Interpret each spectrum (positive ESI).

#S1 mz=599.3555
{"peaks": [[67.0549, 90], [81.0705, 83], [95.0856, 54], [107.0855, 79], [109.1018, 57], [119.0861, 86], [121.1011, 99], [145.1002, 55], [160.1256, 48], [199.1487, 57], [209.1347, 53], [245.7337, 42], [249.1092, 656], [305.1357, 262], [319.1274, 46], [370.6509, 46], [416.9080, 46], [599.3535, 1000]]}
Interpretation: By mass alone: 119.0861 C9H11+, 109.1018 C8H13+, 107.0855 C8H11+, 95.0856 C7H11+, 81.0705 C6H9+. Formula: undetermined. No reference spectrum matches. RT 375 s.

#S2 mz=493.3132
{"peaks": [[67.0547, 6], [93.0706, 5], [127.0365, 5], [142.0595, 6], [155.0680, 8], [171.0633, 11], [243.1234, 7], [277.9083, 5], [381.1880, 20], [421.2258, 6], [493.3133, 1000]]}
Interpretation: By mass alone: 67.0547 C5H7+. Formula: undetermined. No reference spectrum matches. RT 362 s.

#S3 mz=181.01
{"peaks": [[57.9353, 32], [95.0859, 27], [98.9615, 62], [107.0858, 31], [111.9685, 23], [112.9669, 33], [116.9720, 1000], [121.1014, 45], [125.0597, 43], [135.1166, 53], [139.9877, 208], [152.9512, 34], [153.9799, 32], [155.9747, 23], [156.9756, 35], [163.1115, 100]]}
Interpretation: Formula: undetermined. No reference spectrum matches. RT 365 s.

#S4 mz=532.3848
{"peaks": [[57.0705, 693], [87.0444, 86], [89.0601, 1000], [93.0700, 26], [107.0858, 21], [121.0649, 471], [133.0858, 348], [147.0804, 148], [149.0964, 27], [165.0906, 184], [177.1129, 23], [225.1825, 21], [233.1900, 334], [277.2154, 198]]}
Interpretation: By mass alone: 133.0858 C6H13O3+, 121.0649 C8H9O+, 89.0601 C4H9O2+, 87.0444 C4H7O2+. Possible markers: 133.0858 (polyethylene glycol unit), 89.0601 (polyethylene glycol unit). Formula: undetermined. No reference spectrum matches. RT 361 s.

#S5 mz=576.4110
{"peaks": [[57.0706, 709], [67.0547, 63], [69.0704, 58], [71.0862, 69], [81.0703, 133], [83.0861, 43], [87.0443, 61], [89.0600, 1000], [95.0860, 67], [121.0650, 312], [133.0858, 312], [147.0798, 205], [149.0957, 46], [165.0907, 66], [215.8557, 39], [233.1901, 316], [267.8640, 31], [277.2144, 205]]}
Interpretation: By mass alone: 133.0858 C6H13O3+, 121.0650 C8H9O+, 95.0860 C7H11+, 89.0600 C4H9O2+, 87.0443 C4H7O2+, 81.0703 C6H9+, 71.0862 C5H11+, 69.0704 C5H9+, 67.0547 C5H7+. Possible markers: 133.0858 (polyethylene glycol unit), 89.0600 (polyethylene glycol unit). Formula: undetermined. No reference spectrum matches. RT 362 s.

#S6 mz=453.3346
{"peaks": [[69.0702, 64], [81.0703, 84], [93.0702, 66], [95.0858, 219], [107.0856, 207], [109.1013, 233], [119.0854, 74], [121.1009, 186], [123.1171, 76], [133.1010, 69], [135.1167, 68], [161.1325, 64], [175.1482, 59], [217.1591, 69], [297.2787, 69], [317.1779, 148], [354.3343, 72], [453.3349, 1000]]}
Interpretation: By mass alone: 161.1325 C12H17+, 135.1167 C10H15+, 133.1010 C10H13+, 123.1171 C9H15+, 119.0854 C9H11+, 109.1013 C8H13+, 107.0856 C8H11+, 95.0858 C7H11+, 93.0702 C7H9+, 81.0703 C6H9+, 69.0702 C5H9+. Formula: undetermined. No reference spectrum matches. RT 393 s.

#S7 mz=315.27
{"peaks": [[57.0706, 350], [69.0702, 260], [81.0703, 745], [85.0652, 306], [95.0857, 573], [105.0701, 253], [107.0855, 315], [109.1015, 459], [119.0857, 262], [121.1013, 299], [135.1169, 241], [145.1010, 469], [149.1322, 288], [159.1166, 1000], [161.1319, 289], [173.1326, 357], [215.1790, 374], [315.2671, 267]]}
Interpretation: By mass alone: 173.1326 C13H17+, 159.1166 C12H15+, 145.1010 C11H13+, 135.1169 C10H15+, 119.0857 C9H11+, 109.1015 C8H13+, 107.0855 C8H11+, 105.0701 C8H9+, 95.0857 C7H11+, 85.0652 C5H9O+, 81.0703 C6H9+, 69.0702 C5H9+. Formula: undetermined. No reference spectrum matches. RT 395 s.

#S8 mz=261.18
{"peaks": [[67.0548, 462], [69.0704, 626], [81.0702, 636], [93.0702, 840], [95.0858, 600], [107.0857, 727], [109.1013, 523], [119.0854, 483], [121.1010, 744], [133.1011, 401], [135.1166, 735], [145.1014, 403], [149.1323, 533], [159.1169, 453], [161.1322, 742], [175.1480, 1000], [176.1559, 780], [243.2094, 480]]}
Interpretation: By mass alone: 109.1013 C8H13+, 95.0858 C7H11+, 81.0702 C6H9+, 69.0704 C5H9+, 67.0548 C5H7+. Formula: undetermined. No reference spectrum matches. RT 388 s.

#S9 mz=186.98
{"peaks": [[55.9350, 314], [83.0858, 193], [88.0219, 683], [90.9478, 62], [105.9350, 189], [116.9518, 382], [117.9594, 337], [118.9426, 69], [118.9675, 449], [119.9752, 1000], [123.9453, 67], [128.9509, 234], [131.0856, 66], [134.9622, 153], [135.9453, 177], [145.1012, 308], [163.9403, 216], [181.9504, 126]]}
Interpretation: Reads as inorganic or metal-containing ion. RT 374 s.

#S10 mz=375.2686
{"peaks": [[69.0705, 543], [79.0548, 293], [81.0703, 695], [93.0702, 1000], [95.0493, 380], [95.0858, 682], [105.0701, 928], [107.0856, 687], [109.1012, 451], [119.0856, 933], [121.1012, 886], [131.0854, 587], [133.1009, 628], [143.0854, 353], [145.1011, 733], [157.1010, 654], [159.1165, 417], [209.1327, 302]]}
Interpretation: By mass alone: 159.1165 C12H15+, 157.1010 C12H13+, 145.1011 C11H13+, 143.0854 C11H11+, 133.1009 C10H13+, 131.0854 C10H11+, 119.0856 C9H11+, 109.1012 C8H13+, 107.0856 C8H11+, 105.0701 C8H9+, 95.0858 C7H11+, 95.0493 C6H7O+, 93.0702 C7H9+, 81.0703 C6H9+, 79.0548 C6H7+, 69.0705 C5H9+. Formula: undetermined. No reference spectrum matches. RT 397 s.

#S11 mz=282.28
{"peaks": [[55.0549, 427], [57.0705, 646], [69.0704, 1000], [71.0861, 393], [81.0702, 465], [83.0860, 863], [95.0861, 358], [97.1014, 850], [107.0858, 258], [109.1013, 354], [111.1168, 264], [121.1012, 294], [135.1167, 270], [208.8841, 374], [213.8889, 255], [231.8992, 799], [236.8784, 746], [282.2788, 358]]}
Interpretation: By mass alone: 111.1168 C8H15+, 109.1013 C8H13+, 97.1014 C7H13+, 95.0861 C7H11+, 83.0860 C6H11+, 81.0702 C6H9+, 71.0861 C5H11+, 69.0704 C5H9+, 57.0705 C4H9+. Formula: undetermined. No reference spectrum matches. RT 391 s.

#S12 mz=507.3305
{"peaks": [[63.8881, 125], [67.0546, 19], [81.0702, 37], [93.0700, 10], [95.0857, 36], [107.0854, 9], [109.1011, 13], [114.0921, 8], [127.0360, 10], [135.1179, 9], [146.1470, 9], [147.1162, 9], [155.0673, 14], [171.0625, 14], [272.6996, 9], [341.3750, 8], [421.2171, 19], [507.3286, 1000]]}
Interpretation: By mass alone: 109.1011 C8H13+, 107.0854 C8H11+, 95.0857 C7H11+, 93.0700 C7H9+, 81.0702 C6H9+, 67.0546 C5H7+. Formula: undetermined. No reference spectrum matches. RT 391 s.

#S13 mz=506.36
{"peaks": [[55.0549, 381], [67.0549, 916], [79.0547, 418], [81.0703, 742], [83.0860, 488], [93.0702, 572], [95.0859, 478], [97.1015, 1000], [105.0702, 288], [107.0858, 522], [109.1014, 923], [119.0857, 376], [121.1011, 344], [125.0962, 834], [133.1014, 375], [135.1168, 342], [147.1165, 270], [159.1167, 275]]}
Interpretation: By mass alone: 159.1167 C12H15+, 147.1165 C11H15+, 135.1168 C10H15+, 133.1014 C10H13+, 125.0962 C8H13O+, 119.0857 C9H11+, 109.1014 C8H13+, 107.0858 C8H11+, 105.0702 C8H9+, 97.1015 C7H13+, 95.0859 C7H11+, 93.0702 C7H9+, 83.0860 C6H11+, 81.0703 C6H9+, 79.0547 C6H7+, 67.0549 C5H7+. Formula: undetermined. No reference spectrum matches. RT 380 s.

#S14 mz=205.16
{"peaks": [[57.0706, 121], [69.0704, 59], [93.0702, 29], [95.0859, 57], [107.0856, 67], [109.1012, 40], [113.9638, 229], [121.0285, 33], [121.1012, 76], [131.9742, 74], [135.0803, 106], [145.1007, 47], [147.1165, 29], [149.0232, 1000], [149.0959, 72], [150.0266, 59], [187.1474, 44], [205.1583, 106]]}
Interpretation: By mass alone: 149.0959 C10H13O+, 135.0803 C9H11O+, 107.0856 C8H11+, 95.0859 C7H11+, 69.0704 C5H9+. Formula: undetermined. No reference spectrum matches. RT 366 s.

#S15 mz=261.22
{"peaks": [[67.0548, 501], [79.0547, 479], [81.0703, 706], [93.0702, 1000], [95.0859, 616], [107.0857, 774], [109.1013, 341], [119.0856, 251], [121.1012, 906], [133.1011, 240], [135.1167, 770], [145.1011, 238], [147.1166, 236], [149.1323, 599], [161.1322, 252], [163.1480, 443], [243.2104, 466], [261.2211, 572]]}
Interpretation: By mass alone: 163.1480 C12H19+, 161.1322 C12H17+, 149.1323 C11H17+, 147.1166 C11H15+, 145.1011 C11H13+, 135.1167 C10H15+, 133.1011 C10H13+, 119.0856 C9H11+, 109.1013 C8H13+, 107.0857 C8H11+, 95.0859 C7H11+, 93.0702 C7H9+, 81.0703 C6H9+, 79.0547 C6H7+, 67.0548 C5H7+. Formula: undetermined. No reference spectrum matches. RT 393 s.

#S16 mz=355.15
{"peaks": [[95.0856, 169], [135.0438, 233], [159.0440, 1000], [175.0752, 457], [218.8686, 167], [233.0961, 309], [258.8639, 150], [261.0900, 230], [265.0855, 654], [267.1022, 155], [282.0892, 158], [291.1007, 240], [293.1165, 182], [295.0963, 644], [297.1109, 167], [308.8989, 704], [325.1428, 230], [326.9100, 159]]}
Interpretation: By mass alone: 95.0856 C7H11+. Formula: undetermined. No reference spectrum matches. RT 365 s.

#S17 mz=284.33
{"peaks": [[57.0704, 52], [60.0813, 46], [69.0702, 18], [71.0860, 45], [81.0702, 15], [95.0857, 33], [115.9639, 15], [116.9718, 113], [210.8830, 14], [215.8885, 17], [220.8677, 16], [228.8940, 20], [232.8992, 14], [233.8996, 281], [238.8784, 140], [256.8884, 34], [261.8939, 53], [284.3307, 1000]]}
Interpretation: By mass alone: 81.0702 C6H9+, 71.0860 C5H11+, 69.0702 C5H9+, 60.0813 C3H10N+, 57.0704 C4H9+. Formula: undetermined. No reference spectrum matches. RT 367 s.

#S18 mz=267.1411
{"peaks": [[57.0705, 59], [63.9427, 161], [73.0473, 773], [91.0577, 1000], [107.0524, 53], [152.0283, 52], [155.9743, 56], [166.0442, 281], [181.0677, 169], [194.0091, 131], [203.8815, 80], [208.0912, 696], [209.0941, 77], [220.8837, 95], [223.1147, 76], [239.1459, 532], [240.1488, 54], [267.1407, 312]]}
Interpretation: Formula: undetermined. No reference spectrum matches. RT 385 s.

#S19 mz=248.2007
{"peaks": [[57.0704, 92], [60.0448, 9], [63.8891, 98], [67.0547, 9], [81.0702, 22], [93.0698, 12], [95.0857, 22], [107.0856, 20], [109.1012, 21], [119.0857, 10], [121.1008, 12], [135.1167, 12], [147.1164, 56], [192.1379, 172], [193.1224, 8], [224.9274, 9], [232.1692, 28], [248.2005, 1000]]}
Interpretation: By mass alone: 135.1167 C10H15+, 119.0857 C9H11+, 109.1012 C8H13+, 107.0856 C8H11+, 95.0857 C7H11+, 93.0698 C7H9+, 81.0702 C6H9+, 67.0547 C5H7+, 60.0448 C2H6NO+, 57.0704 C4H9+. Formula: undetermined. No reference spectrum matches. RT 369 s.

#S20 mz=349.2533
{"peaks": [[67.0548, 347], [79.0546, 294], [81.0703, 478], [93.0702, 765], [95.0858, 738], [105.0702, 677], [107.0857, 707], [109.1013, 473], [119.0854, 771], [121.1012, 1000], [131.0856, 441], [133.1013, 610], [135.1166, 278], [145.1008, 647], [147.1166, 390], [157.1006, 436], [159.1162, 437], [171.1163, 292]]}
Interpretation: By mass alone: 147.1166 C11H15+, 145.1008 C11H13+, 135.1166 C10H15+, 133.1013 C10H13+, 131.0856 C10H11+, 119.0854 C9H11+, 109.1013 C8H13+, 107.0857 C8H11+, 105.0702 C8H9+, 95.0858 C7H11+, 93.0702 C7H9+, 81.0703 C6H9+, 79.0546 C6H7+, 67.0548 C5H7+. Formula: undetermined. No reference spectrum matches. RT 384 s.

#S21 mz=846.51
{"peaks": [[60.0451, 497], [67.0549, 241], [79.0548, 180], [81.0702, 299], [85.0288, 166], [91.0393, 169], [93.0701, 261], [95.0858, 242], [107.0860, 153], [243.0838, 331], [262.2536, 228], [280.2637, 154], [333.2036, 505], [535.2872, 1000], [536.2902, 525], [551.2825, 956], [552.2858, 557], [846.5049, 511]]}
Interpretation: By mass alone: 107.0860 C8H11+, 95.0858 C7H11+, 93.0701 C7H9+, 91.0393 C3H7O3+, 85.0288 C4H5O2+, 81.0702 C6H9+, 79.0548 C6H7+. Formula: undetermined. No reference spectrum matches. RT 380 s.

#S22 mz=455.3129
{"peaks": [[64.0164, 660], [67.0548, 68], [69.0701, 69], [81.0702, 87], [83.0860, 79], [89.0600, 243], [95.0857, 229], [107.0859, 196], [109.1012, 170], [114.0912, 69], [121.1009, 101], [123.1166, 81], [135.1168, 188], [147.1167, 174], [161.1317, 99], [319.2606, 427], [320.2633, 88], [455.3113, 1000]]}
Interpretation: By mass alone: 147.1167 C11H15+, 135.1168 C10H15+, 123.1166 C9H15+, 114.0912 C6H12NO+, 109.1012 C8H13+, 107.0859 C8H11+, 95.0857 C7H11+, 89.0600 C4H9O2+, 83.0860 C6H11+, 81.0702 C6H9+, 69.0701 C5H9+, 67.0548 C5H7+. Possible markers: 89.0600 (polyethylene glycol unit). Formula: undetermined. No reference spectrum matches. RT 373 s.

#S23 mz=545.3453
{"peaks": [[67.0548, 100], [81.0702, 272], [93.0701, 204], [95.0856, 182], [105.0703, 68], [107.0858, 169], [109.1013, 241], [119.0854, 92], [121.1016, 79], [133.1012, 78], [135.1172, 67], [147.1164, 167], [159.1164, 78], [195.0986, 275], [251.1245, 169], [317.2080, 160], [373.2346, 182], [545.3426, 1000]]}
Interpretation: By mass alone: 135.1172 C10H15+, 133.1012 C10H13+, 119.0854 C9H11+, 109.1013 C8H13+, 107.0858 C8H11+, 105.0703 C8H9+, 95.0856 C7H11+, 93.0701 C7H9+, 81.0702 C6H9+, 67.0548 C5H7+. Formula: undetermined. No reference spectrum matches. RT 379 s.

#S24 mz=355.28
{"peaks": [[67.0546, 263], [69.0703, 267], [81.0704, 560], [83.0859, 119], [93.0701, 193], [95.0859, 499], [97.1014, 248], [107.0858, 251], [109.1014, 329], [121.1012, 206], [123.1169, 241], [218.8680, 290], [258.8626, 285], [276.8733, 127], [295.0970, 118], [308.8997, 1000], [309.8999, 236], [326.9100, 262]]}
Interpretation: By mass alone: 123.1169 C9H15+, 109.1014 C8H13+, 107.0858 C8H11+, 97.1014 C7H13+, 95.0859 C7H11+, 93.0701 C7H9+, 83.0859 C6H11+, 81.0704 C6H9+, 69.0703 C5H9+, 67.0546 C5H7+. Formula: undetermined. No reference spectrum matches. RT 372 s.

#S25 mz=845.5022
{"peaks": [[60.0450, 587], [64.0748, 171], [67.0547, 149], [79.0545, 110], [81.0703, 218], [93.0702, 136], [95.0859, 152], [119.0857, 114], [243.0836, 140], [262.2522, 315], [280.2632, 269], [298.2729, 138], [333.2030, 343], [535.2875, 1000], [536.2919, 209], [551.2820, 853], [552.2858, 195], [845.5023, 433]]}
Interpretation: By mass alone: 119.0857 C9H11+, 95.0859 C7H11+, 93.0702 C7H9+, 81.0703 C6H9+, 79.0545 C6H7+, 67.0547 C5H7+, 60.0450 C2H6NO+. Formula: undetermined. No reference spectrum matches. RT 382 s.

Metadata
Source: Euphorbiaceae
Acquired on: Q-Exactive Plus
Preparation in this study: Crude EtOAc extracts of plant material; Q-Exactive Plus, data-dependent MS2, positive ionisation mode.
Sample: material: plant crude extract; setting: New Caledonia; extract: ethyl acetate; method: Q-Exactive Plus, ddMS2, positive mode
Project: New Caledonian Euphorbiaceae part1
Keywords: euphorbiaceae, new-caledonia
